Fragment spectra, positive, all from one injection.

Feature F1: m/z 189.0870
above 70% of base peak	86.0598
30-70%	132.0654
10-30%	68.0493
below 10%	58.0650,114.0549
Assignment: Tentatively glycyl-hydroxyproline, NCC(=O)N1CC(O)CC1C(=O)O or a related isomer (C7H12N2O4, [M+H]+). Class: Carboxylic acids and derivatives. Elutes at 276 s.
Fragment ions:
- m/z 132.0654 C5H10NO3+
- m/z 86.0598 C4H8NO+
- m/z 68.0493 C4H6N+
Chance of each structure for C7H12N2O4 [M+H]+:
- glycyl-hydroxyproline, NCC(=O)N1CC(O)CC1C(=O)O (0.65)
- O=C(O)CNC(=O)C1CC(O)CN1 (0.15)
- none of these (0.20)

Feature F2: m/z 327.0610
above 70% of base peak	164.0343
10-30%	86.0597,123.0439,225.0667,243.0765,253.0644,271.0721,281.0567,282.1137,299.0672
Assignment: Ion formula C16H11N2O6+; adduct and structure open. Elutes at 274 s.

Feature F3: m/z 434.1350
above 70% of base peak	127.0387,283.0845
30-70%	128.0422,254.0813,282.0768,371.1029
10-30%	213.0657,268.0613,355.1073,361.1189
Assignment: By mass alone: 127.0387 C6H7O3+. Elutes at 198 s.

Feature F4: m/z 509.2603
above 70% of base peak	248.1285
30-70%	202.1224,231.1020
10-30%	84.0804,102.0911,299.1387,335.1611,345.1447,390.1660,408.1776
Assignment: Tentative composition C24H37N4O8+. This scan alone may not settle the call. Elutes at 271 s.
Fragment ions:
- m/z 390.1660 C19H24N3O6+
- m/z 345.1447 C18H21N2O5+
- m/z 299.1387 C17H19N2O3+
- m/z 248.1285 C14H18NO3+
- m/z 231.1020 C14H15O3+
- m/z 202.1224 C13H16NO+
- m/z 102.0911 C5H12NO+
- m/z 84.0804 C5H10N+

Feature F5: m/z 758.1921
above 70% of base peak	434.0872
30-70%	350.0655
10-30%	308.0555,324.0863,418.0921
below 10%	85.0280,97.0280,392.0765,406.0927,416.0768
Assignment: Tentative composition C35H36NO18+. Elutes at 211 s.
Fragment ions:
- m/z 434.0872 C23H16NO8+
- m/z 418.0921 C23H16NO7+
- m/z 416.0768 C23H14NO7+
- m/z 392.0765 C21H14NO7+
- m/z 350.0655 C19H12NO6+
- m/z 324.0863 C18H14NO5+
- m/z 308.0555 C17H10NO5+
- m/z 85.0280 C4H5O2+

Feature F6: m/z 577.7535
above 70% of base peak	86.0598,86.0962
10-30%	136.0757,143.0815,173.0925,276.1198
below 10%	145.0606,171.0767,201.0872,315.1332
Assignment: By mass alone: 171.0767 C7H11N2O3+, 145.0606 C5H9N2O3+, 143.0815 C6H11N2O2+, 136.0757 C8H10NO+, 86.0962 C5H12N+, 86.0598 C4H8NO+. Commonly read as 136.0757 (tyrosine immonium), 86.0962 (leucine or isoleucine immonium), though other structures fit. Elutes at 270 s.

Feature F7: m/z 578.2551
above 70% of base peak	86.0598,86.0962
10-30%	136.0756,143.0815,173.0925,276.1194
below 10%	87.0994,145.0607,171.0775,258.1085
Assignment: By mass alone: 145.0607 C5H9N2O3+, 143.0815 C6H11N2O2+, 136.0756 C8H10NO+, 86.0962 C5H12N+, 86.0598 C4H8NO+. Commonly read as 136.0756 (tyrosine immonium), 86.0962 (leucine or isoleucine immonium), though other structures fit. Elutes at 271 s.

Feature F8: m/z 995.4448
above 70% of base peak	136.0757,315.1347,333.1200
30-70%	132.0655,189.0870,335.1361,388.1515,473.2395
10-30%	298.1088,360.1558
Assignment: By mass alone: 136.0757 C8H10NO+, 132.0655 C5H10NO3+. Commonly read as 136.0757 (tyrosine immonium), though other structures fit. Elutes at 277 s.

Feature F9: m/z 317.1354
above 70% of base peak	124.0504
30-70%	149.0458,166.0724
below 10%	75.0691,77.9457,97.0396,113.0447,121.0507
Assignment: By mass alone: 166.0724 C6H8N5O+, 149.0458 C6H5N4O+, 124.0504 C5H6N3O+, 97.0396 C4H5N2O+. Candidate ion formulas, none certain: C14H17N6O3+ (88% of fragment height). Elutes at 270 s.

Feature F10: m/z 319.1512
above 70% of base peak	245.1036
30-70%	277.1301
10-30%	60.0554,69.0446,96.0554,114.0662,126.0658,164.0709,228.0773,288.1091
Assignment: Precursor loses CH5N to 288.1091. By mass alone: 126.0658 C5H8N3O+, 114.0662 C4H8N3O+, 96.0554 C4H6N3+, 69.0446 C3H5N2+. Candidate ion formulas, none certain: C14H19N6O3+ (88% of fragment height). Elutes at 264 s.

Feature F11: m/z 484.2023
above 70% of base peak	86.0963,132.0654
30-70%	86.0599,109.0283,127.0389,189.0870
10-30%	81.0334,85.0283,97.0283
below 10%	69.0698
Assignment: Tentative composition C19H34NO13+. Elutes at 284 s.
Fragment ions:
- m/z 127.0389 C6H7O3+
- m/z 109.0283 C6H5O2+
- m/z 97.0283 C5H5O2+
- m/z 85.0283 C4H5O2+
- m/z 81.0334 C5H5O+
- m/z 69.0698 C5H9+

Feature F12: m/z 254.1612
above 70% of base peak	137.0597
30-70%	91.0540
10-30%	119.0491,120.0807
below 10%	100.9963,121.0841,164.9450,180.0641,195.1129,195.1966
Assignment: Likely formula C11H19N5O2 ([M+H]+, ion C11H20N5O2+). Class: Carboxylic acids and derivatives. This scan alone may not settle the call. Elutes at 272 s.
Fragment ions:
- m/z 195.1129 C10H15N2O2+
- m/z 137.0597 C8H9O2+
- m/z 120.0807 C8H10N+
- m/z 119.0491 C8H7O+
- m/z 91.0540 C7H7+
Chance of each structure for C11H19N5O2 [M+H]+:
- Verpacamide A, NC(N)=NCCCC1NC(=O)C2CCCN2C1=O (0.48)
- none of these (0.52)

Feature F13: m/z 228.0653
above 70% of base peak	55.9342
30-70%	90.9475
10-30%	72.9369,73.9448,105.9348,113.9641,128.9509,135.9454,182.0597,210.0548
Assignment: Reads as iron adduct ion (FeC10H20S+). Elutes at 278 s.

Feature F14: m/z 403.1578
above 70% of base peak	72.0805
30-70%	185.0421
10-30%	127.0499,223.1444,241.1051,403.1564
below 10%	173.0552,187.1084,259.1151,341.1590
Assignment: Precursor loses C6H10O5 to 241.1051. By mass alone: 173.0552 C6H9N2O4+, 127.0499 C5H7N2O2+, 72.0805 C4H10N+. Candidate ion formulas, none certain: C14H23N6O8+ (87% of fragment height). Elutes at 231 s.

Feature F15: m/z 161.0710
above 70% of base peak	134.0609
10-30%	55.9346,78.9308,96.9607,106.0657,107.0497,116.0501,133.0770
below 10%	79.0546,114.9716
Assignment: Tentative composition C9H9N2O+. Elutes at 257 s.

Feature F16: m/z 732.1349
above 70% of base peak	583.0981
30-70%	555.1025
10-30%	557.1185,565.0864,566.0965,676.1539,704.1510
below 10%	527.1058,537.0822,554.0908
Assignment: Candidate ion formulas, none certain: C23H36NNaO22P+ (76% of fragment height). Elutes at 195 s.

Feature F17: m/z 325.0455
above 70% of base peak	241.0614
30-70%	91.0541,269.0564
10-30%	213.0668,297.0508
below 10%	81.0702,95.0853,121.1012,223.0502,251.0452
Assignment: Likely formula C16H8N2O6 ([M+H]+, ion C16H9N2O6+). Elutes at 274 s.
Fragment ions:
- m/z 297.0508 C15H9N2O5+
- m/z 269.0564 C14H9N2O4+
- m/z 241.0614 C13H9N2O3+
- m/z 223.0502 C13H7N2O2+

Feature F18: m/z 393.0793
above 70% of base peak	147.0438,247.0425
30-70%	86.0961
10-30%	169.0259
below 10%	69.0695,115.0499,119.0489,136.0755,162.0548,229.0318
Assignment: By mass alone: 136.0755 C8H10NO+, 86.0961 C5H12N+, 69.0695 C5H9+. Commonly read as 86.0961 (leucine or isoleucine immonium), though other structures fit. Elutes at 205 s.

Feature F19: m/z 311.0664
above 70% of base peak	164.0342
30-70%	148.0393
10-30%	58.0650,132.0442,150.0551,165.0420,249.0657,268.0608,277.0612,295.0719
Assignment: Likely formula C16H10N2O5 ([M+H]+, ion C16H11N2O5+). Elutes at 259 s.
Fragment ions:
- m/z 268.0608 C15H10NO4+
- m/z 249.0657 C15H9N2O2+
- m/z 165.0420 C8H7NO3+•
- m/z 164.0342 C8H6NO3+
- m/z 148.0393 C8H6NO2+
- m/z 132.0442 C8H6NO+
Chance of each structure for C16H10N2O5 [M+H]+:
- 2-(4,5-dihydroxy-3-oxo-1H-isoindol-2-yl)isoindole-1,3-dione, O=C1c2c(ccc(O)c2O)CN1N1C(=O)c2ccccc2C1=O (0.11)
- none of these (0.89)

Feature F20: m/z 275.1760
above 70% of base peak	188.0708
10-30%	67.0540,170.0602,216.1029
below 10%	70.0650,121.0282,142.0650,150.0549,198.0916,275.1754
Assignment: Precursor loses C3H9N to 216.1029. By mass alone: 142.0650 C10H8N+, 70.0650 C4H8N+, 67.0540 C5H7+. Candidate ion formulas, none certain: C16H23N2O2+ (67% of fragment height). Elutes at 243 s.

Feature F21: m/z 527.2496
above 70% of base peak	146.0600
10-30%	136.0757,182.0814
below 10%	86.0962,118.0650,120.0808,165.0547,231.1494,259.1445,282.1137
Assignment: By mass alone: 136.0757 C8H10NO+, 120.0808 C8H10N+, 118.0650 C8H8N+, 86.0962 C5H12N+. Elutes at 269 s.

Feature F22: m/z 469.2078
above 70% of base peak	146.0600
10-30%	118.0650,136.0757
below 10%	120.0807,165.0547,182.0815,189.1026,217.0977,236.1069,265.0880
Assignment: Tentative composition C24H29N4O6+. Elutes at 249 s.
Fragment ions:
- m/z 217.0977 C12H13N2O2+
- m/z 189.1026 C11H13N2O+
- m/z 182.0815 C9H12NO3+
- m/z 165.0547 C9H9O3+
- m/z 146.0600 C9H8NO+
- m/z 136.0757 C8H10NO+
- m/z 120.0807 C8H10N+
- m/z 118.0650 C8H8N+

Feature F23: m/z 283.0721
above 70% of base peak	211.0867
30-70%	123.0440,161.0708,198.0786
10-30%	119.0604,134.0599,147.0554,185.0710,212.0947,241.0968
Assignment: Tentative composition C15H11N2O4+. This scan alone may not settle the call. Elutes at 228 s.
Fragment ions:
- m/z 211.0867 C13H11N2O+
- m/z 198.0786 C12H10N2O+•
- m/z 185.0710 C11H9N2O+
- m/z 147.0554 C8H7N2O+
- m/z 123.0440 C7H7O2+
- m/z 119.0604 C7H7N2+
Chance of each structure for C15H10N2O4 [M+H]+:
- 4-[(4-hydroxy-3-isocyanatophenyl)methyl]-2-isocyanatophenol, O=C=Nc1cc(Cc2ccc(O)c(N=C=O)c2)ccc1O (0.08)
- 3-[(5-hydroxy-2-isocyanatophenyl)methyl]-4-isocyanatophenol, O=C=Nc1ccc(O)cc1Cc1cc(O)ccc1N=C=O (0.04)
- O=C=Nc1cc(O)ccc1Cc1ccc(O)cc1N=C=O (in silico) (0.03)
- none of these (0.85)

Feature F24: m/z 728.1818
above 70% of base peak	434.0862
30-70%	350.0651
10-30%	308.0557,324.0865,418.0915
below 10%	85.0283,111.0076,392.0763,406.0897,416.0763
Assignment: Candidate ion formulas, none certain: C34H34NO17+ (86% of fragment height). If C34H34NO17+: fragments: 434.0862 C23H16NO8+, 418.0915 C23H16NO7+, 416.0763 C23H14NO7+, 392.0763 C21H14NO7+, 350.0651 C19H12NO6+, 324.0865 C18H14NO5+, 308.0557 C17H10NO5+. Elutes at 214 s.

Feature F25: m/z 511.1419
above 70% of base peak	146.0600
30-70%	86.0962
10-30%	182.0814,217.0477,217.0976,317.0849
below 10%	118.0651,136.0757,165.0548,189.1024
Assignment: By mass alone: 136.0757 C8H10NO+, 118.0651 C8H8N+, 86.0962 C5H12N+. Commonly read as 86.0962 (leucine or isoleucine immonium), though other structures fit. Elutes at 284 s.

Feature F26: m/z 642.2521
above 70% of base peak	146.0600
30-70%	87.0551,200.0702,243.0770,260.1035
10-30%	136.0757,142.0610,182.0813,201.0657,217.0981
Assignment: By mass alone: 142.0610 C5H8N3O2+, 136.0757 C8H10NO+, 87.0551 C3H7N2O+. Commonly read as 136.0757 (tyrosine immonium), though other structures fit. Elutes at 241 s.

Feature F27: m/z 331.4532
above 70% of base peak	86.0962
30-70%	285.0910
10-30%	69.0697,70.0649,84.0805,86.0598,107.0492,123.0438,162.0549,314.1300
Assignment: By mass alone: 123.0438 C7H7O2+, 107.0492 C7H7O+, 86.0962 C5H12N+, 86.0598 C4H8NO+, 84.0805 C5H10N+, 70.0649 C4H8N+, 69.0697 C5H9+. Commonly read as 86.0962 (leucine or isoleucine immonium), 84.0805 (lysine or pipecolate immonium), though other structures fit. Elutes at 275 s.

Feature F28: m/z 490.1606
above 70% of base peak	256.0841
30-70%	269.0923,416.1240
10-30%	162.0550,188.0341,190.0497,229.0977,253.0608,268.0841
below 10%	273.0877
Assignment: Candidate ion formulas, none certain: C26H24N3O7+ (100% of fragment height). Elutes at 266 s.

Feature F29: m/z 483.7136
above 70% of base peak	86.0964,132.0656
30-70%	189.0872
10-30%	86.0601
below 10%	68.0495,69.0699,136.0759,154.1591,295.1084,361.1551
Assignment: By mass alone: 132.0656 C5H10NO3+, 86.0964 C5H12N+, 86.0601 C4H8NO+, 69.0699 C5H9+. Commonly read as 86.0964 (leucine or isoleucine immonium), though other structures fit. Elutes at 284 s.

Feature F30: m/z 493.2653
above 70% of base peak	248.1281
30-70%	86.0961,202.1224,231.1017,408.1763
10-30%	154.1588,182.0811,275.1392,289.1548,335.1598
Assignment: Tentative composition C24H37N4O7+. This spectrum alone may not be enough to confirm it. Elutes at 277 s.
Fragment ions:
- m/z 408.1763 C19H26N3O7+
- m/z 335.1598 C17H23N2O5+
- m/z 289.1548 C16H21N2O3+
- m/z 275.1392 C15H19N2O3+
- m/z 248.1281 C14H18NO3+
- m/z 231.1017 C14H15O3+
- m/z 202.1224 C13H16NO+
- m/z 182.0811 C9H12NO3+
- m/z 154.1588 C10H20N+
- m/z 86.0961 C5H12N+

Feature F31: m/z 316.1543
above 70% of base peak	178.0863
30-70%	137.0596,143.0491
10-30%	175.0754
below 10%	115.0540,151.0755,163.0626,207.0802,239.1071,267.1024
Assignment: Tentatively Norreticuline, COc1ccc(CC2NCCc3cc(OC)c(O)cc32)cc1O or a related isomer (C18H21NO4, [M+H]+). Class: Isoquinolines and derivatives. Elutes at 243 s.
Fragment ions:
- m/z 178.0863 C10H12NO2+
- m/z 175.0754 C11H11O2+
- m/z 143.0491 C10H7O+
- m/z 137.0596 C8H9O2+
Chance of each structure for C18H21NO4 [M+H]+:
- Norreticuline, COc1ccc(CC2NCCc3cc(OC)c(O)cc32)cc1O (0.34)
- COc1ccc(CC2CNCc3c2ccc(OC)c3O)cc1O (0.04)
- nororientaline, COc1cc(CC2NCCc3cc(OC)c(O)cc32)ccc1O (0.04)
- Norprotosinomenine, COc1ccc(CC2NCCc3cc(O)c(OC)cc32)cc1O (0.04)
- none of these (0.54)

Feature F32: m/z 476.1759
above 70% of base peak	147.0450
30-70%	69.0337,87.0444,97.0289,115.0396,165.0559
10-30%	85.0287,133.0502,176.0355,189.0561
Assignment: By mass alone: 97.0289 C5H5O2+, 87.0444 C4H7O2+, 85.0287 C4H5O2+, 69.0337 C4H5O+. Elutes at 213 s.

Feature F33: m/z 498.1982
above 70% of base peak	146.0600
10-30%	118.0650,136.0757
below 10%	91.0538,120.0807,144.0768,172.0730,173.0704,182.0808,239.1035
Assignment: By mass alone: 136.0757 C8H10NO+, 118.0650 C8H8N+. Elutes at 247 s.

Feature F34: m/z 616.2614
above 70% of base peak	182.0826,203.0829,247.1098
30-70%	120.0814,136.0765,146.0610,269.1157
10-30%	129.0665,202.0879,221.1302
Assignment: Ion formula C28H42NO14+; adduct and structure open. This scan alone may not settle the call. Elutes at 247 s.

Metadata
Sample origin: Piper
Acquired on: Orbitrap ID-X
Preparation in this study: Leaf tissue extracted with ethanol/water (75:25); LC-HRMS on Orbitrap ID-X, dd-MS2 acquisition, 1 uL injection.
Material: leaf
Method: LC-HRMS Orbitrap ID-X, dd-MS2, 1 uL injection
Extract: ethanol/water 75:25
Dataset: Piper Plants LC-HRMS Screening
